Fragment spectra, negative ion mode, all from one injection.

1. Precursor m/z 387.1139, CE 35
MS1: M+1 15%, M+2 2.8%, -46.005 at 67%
ions = {341.1086: (999, "C12H21O11- (CH2O2 lost)")}
Which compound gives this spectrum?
Tentative composition C13H23O13-. Estimated probability 0.89. RT 19.3 min.

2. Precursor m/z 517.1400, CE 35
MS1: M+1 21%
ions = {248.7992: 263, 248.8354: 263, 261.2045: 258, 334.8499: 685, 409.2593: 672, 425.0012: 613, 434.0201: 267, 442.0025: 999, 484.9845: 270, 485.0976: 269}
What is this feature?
Tentative composition C18H29O17-. This scan alone may not settle the call. Some main peaks are unassigned, so the spectrum may be mixed. RT 19.4 min.

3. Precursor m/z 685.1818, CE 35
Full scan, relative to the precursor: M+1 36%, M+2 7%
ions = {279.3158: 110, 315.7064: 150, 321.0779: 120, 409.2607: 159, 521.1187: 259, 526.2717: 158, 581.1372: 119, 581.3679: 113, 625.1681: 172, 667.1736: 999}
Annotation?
Mass differences fit H2O to 667.1736. RT 19.4 min.

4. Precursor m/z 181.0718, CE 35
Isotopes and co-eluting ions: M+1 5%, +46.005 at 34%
ions = {131.0350: (36, "C5H7O4- (CH6O2 lost)"), 143.0351: 80, 149.0455: (179, "C5H9O5- (CH4O lost)"), 161.0456: 52, 163.0400: 49, 163.0612: (735, "C6H11O5- (H2O lost)"), 181.0717: (999, "C6H13O6- precursor")}
Identity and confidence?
Likely Mannitol, OCC(O)C(O)C(O)C(O)CO or a close isomer (C6H14O6, [M-H]-). Estimated probability 0.89. RT 19.6 min.
Possible structures for C6H14O6 [M-H]- (probability): 0.89 Mannitol, OCC(O)C(O)C(O)C(O)CO | 0.11 not listed

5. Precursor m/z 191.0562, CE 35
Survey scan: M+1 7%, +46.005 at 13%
ions = {85.0295: (126, "C4H5O2- (C3H6O4 lost)"), 111.0088: (66, "C5H3O3- (C2H8O3 lost)"), 127.0400: (87, "C6H7O3- (CH2O2 + H2O lost)"), 146.9387: 208, 148.0468: 56, 155.0350: (99, "C7H7O4- (2 H2O lost)"), 171.0298: 314, 173.0092: 564, 173.0456: (999, "C7H9O5- (H2O lost)"), 191.0558: (85, "C7H11O6- precursor")}
Best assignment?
Tentative composition C7H11O6-. The call may need more than this one scan. Estimated probability 0.76. RT 19.8 min.
Possible structures for C7H12O6 [M-H]- (probability): 0.49 Quinic acid, O=C(O)C1(O)CC(O)C(O)C(O)C1 | 0.03 bicyclo[3.1.1]heptane-1,2,3,4,5,6-hexol, OC1C(O)C2(O)CC(O)(C1O)C2O | 0.03 1,2,3,4-tetrahydroxycyclohexane-1-carboxylic acid, O=C(O)C1(O)CCC(O)C(O)C1O | 0.45 not listed

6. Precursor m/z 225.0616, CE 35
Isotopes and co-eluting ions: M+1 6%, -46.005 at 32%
ions = {181.0717: (999, "C6H13O6- (CO2 lost)")}
Annotation?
Tentative composition C7H13O8-. Estimated probability 0.85. RT 20.0 min.

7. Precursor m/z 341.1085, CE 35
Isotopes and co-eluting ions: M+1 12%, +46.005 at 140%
ions = {297.1190: (999, "C11H21O9- (CO2 lost)")}
Identity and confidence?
Tentative composition C12H21O11-. Estimated probability 0.66. RT 20.0 min.

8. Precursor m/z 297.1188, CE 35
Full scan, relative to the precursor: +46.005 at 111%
ions = {89.9952: 58, 135.0663: (549, "C5H11O4- (C6H10O5 lost)"), 143.0350: (326, "C6H7O4- (C5H14O5 lost)"), 161.0457: (320, "C6H9O5- (C5H12O4 lost)"), 179.0561: (999, "C6H11O6- (C5H10O3 lost)"), 240.0707: 57, 276.8857: 80, 282.9681: 51, 284.0203: 54, 284.1015: 52}
Identity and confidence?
Tentative composition C11H21O9-. Estimated probability 0.80. RT 20.1 min.

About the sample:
Listed for the study as a whole: Petroselinum crispum, blank sample
Mass spectrometer: LTQ-FT (Thermo Fisher Scientific)
This injection: treatment: greenhouse grown, 15N labeled; cultivar: Paramount; organism: Petroselinum crispum; tissue: shoot
Dataset: LC-MS analysis of parsley
